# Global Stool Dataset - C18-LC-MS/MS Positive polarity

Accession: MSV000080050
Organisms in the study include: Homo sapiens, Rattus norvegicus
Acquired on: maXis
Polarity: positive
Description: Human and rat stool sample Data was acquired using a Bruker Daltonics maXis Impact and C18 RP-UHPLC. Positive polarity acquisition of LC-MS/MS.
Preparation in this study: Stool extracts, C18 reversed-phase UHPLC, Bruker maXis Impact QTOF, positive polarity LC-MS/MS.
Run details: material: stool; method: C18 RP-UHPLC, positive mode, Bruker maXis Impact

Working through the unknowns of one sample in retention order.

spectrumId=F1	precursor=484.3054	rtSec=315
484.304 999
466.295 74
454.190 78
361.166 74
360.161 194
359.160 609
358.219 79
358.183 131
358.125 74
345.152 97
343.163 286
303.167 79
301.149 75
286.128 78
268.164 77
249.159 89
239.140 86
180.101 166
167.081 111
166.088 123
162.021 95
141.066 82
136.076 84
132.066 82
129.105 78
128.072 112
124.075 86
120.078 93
Mass differences fit H2O to 466.295. Fragments with one fitting formula: 136.076 C8H10NO+, 132.066 C5H10NO3+.

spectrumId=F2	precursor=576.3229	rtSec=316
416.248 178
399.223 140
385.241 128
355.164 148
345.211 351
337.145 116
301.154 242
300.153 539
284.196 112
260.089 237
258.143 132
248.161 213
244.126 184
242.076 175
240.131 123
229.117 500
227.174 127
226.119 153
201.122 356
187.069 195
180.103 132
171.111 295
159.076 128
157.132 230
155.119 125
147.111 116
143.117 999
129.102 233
Fragments with one fitting formula: 159.076 C6H11N2O3+, 147.111 C6H15N2O2+, 129.102 C6H13N2O+.

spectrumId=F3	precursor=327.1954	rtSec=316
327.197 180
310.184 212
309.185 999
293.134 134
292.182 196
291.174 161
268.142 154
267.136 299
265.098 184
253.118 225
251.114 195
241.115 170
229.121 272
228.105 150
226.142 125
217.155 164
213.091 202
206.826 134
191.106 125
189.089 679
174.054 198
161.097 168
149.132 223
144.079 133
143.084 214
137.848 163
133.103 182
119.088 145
Ion formula C21H27O3+; adduct and structure open. Much of the strong signal is not assigned to this ion.

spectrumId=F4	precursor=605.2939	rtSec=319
588.286 103
587.281 191
481.218 136 C28H33O7+
480.211 171 C26H30N3O6+
467.235 75
466.219 135
465.217 434
464.215 999 C26H30N3O5+
463.203 341 C30H27N2O3+
462.199 150 C26H28N3O5+
419.213 90
404.197 109 C24H26N3O3+
391.179 95
390.179 119 C23H24N3O3+
360.203 108 C20H28N2O4+•
344.170 88 C16H26NO7+
343.162 115
303.167 99
299.136 83
297.120 229
287.142 83 C21H19O+
231.100 71 C14H15O3+
227.119 80 C14H15N2O+
181.093 90 C4H13N4O4+
180.102 198 C10H14NO2+
169.095 133
166.087 81
136.076 114 C8H10NO+
Likely formula C33H40N4O7 ([M+H]+, ion C33H41N4O7+). Class: Tetrapyrroles and derivatives.

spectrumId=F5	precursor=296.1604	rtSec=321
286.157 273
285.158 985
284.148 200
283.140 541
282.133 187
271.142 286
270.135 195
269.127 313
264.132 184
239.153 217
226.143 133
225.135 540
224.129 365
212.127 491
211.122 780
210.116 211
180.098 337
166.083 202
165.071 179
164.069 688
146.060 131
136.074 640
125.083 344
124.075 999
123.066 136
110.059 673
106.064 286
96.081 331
Mass differences fit CH4O to 264.132. Fragments with one fitting formula: 106.064 C7H8N+, 96.081 C6H10N+.

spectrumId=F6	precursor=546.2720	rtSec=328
510.250 109 C26H40NO7S+ loss of 2 H2O
435.219 163 C24H35O5S+
413.287 292
412.284 938
355.258 101
338.255 218
337.251 999 C24H33O+
320.245 145
319.240 454 C24H31+
243.173 161 C17H23O+
229.158 101 C16H21O+
227.179 224 C17H23+
227.142 255 C16H19O+
225.162 202 C17H21+
215.180 121 C16H23+
213.162 310 C16H21+
211.149 175 C16H19+
210.135 105
209.130 226
199.147 283 C15H19+
183.117 107 C14H15+
180.102 99 C10H14NO2+
169.097 110
159.116 203 C12H15+
158.082 338 C7H12NO3+
147.115 155
133.101 136 C10H13+
119.083 181
Likely formula C26H43NO9S ([M+H]+, ion C26H44NO9S+). Class: Steroids and steroid derivatives.
Structure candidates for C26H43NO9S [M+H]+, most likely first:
- 0.15 CC(CCC(=O)NCC(=O)O)C1CCC2C3C(O)CC4CC(OS(=O)(=O)O)CCC4(C)C3CC(O)C12C
- 0.07 CC(CCC(=O)NCC(=O)O)C1CCC2C3C(OS(=O)(=O)O)CC4CC(O)CCC4(C)C3CC(O)C12C
- 0.78 something else

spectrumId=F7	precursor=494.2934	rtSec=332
494.292 118 precursor
416.342 48
415.339 226
414.336 999 C27H44NO2+ loss of SO3
397.328 144
396.326 461 C27H42NO+ loss of H2O4S
Likely formula C27H43NO5S ([M+H]+, ion C27H44NO5S+).

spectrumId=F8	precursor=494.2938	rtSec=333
494.292 137 precursor
416.343 40
415.339 273
414.337 999 C27H44NO2+ loss of SO3
397.329 151
396.326 564 C27H42NO+ loss of H2O4S
Likely formula C27H43NO5S ([M+H]+, ion C27H44NO5S+).

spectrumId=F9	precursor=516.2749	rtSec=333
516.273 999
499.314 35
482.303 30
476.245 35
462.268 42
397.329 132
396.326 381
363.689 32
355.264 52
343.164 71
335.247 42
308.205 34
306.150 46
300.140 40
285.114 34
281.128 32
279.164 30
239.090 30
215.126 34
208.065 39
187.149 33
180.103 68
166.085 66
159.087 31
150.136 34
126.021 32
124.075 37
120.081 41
Ion formula probably C27H43NNaO5S+. Another ion of the same compound would help confirm this.

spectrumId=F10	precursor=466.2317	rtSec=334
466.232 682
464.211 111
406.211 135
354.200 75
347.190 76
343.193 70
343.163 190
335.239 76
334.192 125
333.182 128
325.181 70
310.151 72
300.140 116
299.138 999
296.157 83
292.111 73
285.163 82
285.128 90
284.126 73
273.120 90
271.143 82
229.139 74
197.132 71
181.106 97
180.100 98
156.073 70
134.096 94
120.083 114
Mass differences fit C2H4O2 to 406.211. Fragments with one fitting formula: 134.096 C9H12N+.

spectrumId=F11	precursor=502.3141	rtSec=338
502.315 999 precursor
500.352 33
499.346 38
486.305 31
485.309 101
484.303 352 C27H43NNaO5+ loss of H2O
467.305 37
466.291 80
448.282 56
382.131 27
378.164 26
375.171 25
346.231 34
343.167 28
307.146 52
289.143 25 C17H21O4+
257.182 42
248.097 28
243.167 58
217.157 26
203.138 28
180.102 36 C10H14NO2+
171.116 27 C13H15+
166.087 41 C9H12NO2+
159.112 27
159.096 40
137.020 31 C5H6NaO3+
136.077 29
Ion formula probably C27H45NNaO6+.

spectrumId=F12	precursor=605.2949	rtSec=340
603.376 140
587.287 137 C33H39N4O6+ loss of H2O
585.361 118
568.354 66
567.353 70
549.341 49
481.215 137
480.212 153 C26H30N3O6+
466.205 60
465.219 337
464.216 999 C26H30N3O5+
463.206 341 C26H29N3O5+•
462.201 207 C26H28N3O5+
405.193 62
404.196 63 C24H26N3O3+
391.187 62
390.180 184 C23H24N3O3+
360.207 54 C23H26N3O+
317.148 90 C17H21N2O4+
303.174 49 C22H23O+
301.153 61 C17H21N2O3+
299.136 92 C17H19N2O3+
298.128 66 C14H20NO6+
297.121 249 C17H17N2O3+
213.096 87 C7H17O7+
180.100 75
166.084 50
156.076 210 C6H10N3O2+
Likely formula C33H40N4O7 ([M+H]+, ion C33H41N4O7+). Class: Tetrapyrroles and derivatives.

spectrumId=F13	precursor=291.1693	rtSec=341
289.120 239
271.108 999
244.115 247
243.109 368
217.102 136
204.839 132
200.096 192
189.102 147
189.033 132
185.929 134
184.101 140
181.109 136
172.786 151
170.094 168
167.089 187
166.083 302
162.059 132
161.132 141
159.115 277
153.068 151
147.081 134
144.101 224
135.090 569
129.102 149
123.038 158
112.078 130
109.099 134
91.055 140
Ion formula probably C16H23N2O3+. This scan alone may not settle the call. Much of the strong signal is not assigned to this ion.

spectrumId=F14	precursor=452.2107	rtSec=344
343.166 124
331.191 142
318.160 99
317.156 332 C19H25O2S+
302.049 110
286.187 302
285.184 999 C19H25O2+
275.110 107 C16H19O2S+
268.175 130
267.173 440 C19H23O+
247.079 94 C14H15O2S+
244.137 101 C12H22NO2S+
243.137 341 C16H19O2+
225.127 214 C16H17O+
217.120 111
216.110 93
215.105 225 C14H15O2+
203.104 103
191.104 183
189.054 206 C11H9O3+
180.100 194 C10H14NO2+
173.064 87
166.085 280 C9H12NO2+
165.088 87
124.075 87 C7H10NO+
122.027 244 C3H8NO2S+
120.013 180
110.072 126
Likely formula C23H33NO6S ([M+H]+, ion C23H34NO6S+).

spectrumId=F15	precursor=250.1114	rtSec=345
250.110 77 precursor
201.101 51
194.049 84 C7H8N5S+ loss of C4H8
184.045 136
183.051 85
182.049 999 C6H8N5S+ loss of C5H8
167.023 91
166.024 79
165.944 66
165.108 57
165.024 418
152.057 120
152.030 58
140.029 96
136.061 50 C5H6N5+
135.036 84
134.045 529 C5H4N5+
130.075 69
123.089 46
122.992 47
118.086 47
118.002 51
116.910 48
115.964 55
115.052 48
111.148 60
104.106 48
92.026 53
Ion formula probably C11H16N5S+. This scan alone may not settle the call.
Structure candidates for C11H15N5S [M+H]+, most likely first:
- 0.25 N-(3-methylbut-2-enyl)-2-methylsulfanyl-7H-purin-6-amine, CSc1nc(NCC=C(C)C)c2[nH]cnc2n1
- 0.03 2-methylsulfanyl-N-pent-1-enyl-7H-purin-6-amine, CCCC=CNc1nc(SC)nc2nc[nH]c12
- 0.72 something else

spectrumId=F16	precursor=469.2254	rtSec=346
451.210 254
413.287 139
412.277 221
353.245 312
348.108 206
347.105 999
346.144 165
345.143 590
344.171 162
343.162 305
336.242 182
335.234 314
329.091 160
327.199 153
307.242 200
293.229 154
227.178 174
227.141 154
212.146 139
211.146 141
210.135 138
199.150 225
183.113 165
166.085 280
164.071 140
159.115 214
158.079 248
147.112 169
Fragments with one fitting formula: 147.112 C6H15N2O2+.

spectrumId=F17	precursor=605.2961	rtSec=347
589.296 67
588.293 167 C33H40N4O6+•
587.286 399 C33H39N4O6+ loss of H2O
481.222 87 C28H33O7+
480.209 226 C26H30N3O6+
466.231 74 C26H32N3O5+
466.196 137 C25H28N3O6+
465.219 253
464.215 831 C26H30N3O5+
463.208 999 C28H31O6+
462.201 922 C26H28N3O5+
445.198 75 C28H29O5+
420.223 68
419.218 167
405.199 74
404.197 317
403.188 77
390.181 332 C23H24N3O3+
360.207 247 C23H26N3O+
347.193 101 C14H27N4O6+
346.190 110 C22H24N3O+
344.173 196 C22H22N3O+
331.166 94
299.140 108
297.123 309 C17H17N2O3+
180.100 192 C8H12N4O+•
166.086 76 C9H12NO2+
120.080 70 C8H10N+
Likely formula C33H40N4O7 ([M+H]+, ion C33H41N4O7+). Class: Tetrapyrroles and derivatives.

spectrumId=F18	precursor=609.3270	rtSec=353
484.242 63 C26H34N3O6+
317.151 56
304.173 95
303.170 359 C17H23N2O3+
301.154 92 C17H21N2O3+
181.104 119
180.101 999 C10H14NO2+
124.075 64 C7H10NO+
Likely formula C33H44N4O7 ([M+H]+, ion C33H45N4O7+). Class: Tetrapyrroles and derivatives.
Structure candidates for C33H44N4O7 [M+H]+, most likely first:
- 0.30 CCC1=C(C)C(Cc2[nH]c(Cc3[nH]c(CC4NC(=O)C(C)=C4CCO)c(C)c3CCC(=O)O)c(CCC(=O)O)c2C)NC1=O
- 0.04 CC=C1C(=O)NC(Cc2[nH]c(Cc3[nH]c(=CC4NC(=O)C(C)C4CC)c(=CO)c3CCC(=O)O)c(CCC(=O)O)c2C)C1C
- 0.04 CCC1C(=O)NC(Cc2[nH]c(Cc3[nH]c(C=C4NC(=O)C(C)C4CC)c(C)c3CCC(=O)O)c(CCC(=O)O)c2C)C1=CO
- 0.62 something else

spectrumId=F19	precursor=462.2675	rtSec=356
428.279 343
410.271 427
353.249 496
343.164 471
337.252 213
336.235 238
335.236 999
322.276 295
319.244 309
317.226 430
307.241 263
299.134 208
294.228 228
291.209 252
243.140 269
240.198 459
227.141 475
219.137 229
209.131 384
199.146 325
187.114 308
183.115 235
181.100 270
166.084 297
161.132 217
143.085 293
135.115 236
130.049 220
Mass differences fit H2S to 428.279. Fragments with one fitting formula: 161.132 C12H17+, 143.085 C11H11+, 130.049 C5H8NO3+.
